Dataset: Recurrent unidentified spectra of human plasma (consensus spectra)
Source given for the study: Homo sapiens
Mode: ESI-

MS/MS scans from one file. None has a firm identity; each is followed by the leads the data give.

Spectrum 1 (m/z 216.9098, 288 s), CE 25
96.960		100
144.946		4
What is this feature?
Reads as inorganic or metal-containing ion.

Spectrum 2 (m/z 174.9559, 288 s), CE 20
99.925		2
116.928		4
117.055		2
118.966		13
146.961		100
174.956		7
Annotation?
Reads as inorganic or metal-containing ion.

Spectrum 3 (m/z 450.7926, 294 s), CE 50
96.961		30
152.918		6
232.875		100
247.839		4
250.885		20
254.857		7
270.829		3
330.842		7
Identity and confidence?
Reads as inorganic or metal-containing ion.

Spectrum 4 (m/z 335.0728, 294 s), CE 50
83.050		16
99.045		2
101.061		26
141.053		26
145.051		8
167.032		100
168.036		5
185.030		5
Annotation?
The ion at 167.032 would be the monomer if this is a proton-bound dimer. By mass alone: 145.051 C6H9O4-, 101.061 C5H9O2-, 83.050 C5H7O-.

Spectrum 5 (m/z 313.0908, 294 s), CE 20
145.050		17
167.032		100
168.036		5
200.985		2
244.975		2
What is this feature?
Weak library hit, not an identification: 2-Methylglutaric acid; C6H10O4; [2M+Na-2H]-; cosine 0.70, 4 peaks. Precursor loses C6H10O4 to 167.032.

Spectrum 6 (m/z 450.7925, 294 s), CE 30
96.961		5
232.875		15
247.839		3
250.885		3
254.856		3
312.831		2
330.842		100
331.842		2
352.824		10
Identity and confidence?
Reads as inorganic or metal-containing ion.

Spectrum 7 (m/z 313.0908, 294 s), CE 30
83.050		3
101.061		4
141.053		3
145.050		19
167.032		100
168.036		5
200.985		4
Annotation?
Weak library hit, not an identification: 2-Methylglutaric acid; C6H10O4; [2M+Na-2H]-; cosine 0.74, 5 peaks. Precursor loses C6H10O4 to 167.032.

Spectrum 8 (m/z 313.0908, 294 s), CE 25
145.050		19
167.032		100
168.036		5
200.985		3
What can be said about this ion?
Precursor loses C6H10O4 to 167.032.

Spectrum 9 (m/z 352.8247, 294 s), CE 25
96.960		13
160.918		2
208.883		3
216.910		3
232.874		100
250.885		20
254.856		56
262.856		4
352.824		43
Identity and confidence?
Reads as inorganic or metal-containing ion.

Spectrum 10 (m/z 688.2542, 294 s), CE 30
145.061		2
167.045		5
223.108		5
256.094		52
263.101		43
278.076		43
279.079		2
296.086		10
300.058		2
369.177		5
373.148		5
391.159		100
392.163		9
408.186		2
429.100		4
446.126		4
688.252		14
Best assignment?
Formula candidates: C33H42N3O11S- (98% of fragment height).

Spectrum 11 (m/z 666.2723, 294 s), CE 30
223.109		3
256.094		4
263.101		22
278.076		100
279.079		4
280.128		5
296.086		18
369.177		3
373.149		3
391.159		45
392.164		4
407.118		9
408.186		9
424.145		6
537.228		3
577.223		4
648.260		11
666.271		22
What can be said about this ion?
Formula candidates: C27H44N3O16- (100% of fragment height). Precursor loses H2O to 648.260.

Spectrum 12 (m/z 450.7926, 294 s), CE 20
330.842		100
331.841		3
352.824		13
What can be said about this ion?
Reads as inorganic or metal-containing ion.

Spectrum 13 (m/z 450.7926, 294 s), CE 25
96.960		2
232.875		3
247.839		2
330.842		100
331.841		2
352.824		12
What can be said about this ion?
Reads as inorganic or metal-containing ion.

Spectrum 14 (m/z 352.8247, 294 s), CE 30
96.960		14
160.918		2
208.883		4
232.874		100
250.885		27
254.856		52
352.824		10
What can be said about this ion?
Reads as inorganic or metal-containing ion.

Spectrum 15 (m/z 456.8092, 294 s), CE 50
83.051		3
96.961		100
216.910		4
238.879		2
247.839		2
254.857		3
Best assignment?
Reads as inorganic or metal-containing ion.
